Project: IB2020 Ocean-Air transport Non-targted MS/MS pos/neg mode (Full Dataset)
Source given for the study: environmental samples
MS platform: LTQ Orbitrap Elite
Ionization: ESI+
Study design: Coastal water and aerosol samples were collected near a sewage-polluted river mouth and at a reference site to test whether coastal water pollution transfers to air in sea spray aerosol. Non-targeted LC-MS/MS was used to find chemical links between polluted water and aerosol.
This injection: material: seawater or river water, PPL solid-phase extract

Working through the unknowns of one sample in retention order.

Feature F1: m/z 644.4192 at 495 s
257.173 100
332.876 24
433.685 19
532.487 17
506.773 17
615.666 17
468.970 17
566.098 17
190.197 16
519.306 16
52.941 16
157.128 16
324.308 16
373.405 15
The ion is C30H62NO13+. This scan alone may not settle the call.

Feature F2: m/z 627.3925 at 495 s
257.173 100 C14H25O4+
627.391 21 precursor
89.059 6 C4H9O2+
133.084 5
243.156 4 C13H23O4+
Ion formula probably C30H59O13+. Another ion of the same compound would help confirm this. Estimated probability 0.68.

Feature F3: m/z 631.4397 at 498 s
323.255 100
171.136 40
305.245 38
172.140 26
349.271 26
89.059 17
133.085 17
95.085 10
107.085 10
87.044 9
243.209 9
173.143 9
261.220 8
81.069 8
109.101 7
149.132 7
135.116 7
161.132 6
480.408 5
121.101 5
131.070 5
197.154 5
By mass alone: 171.136 C10H19O2+, 149.132 C11H17+, 109.101 C8H13+, 107.085 C8H11+, 95.085 C7H11+, 89.059 C4H9O2+, 87.044 C4H7O2+, 81.069 C6H9+. Often a marker: 89.059 (polyethylene glycol unit); isomers are possible. Formula: undetermined. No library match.
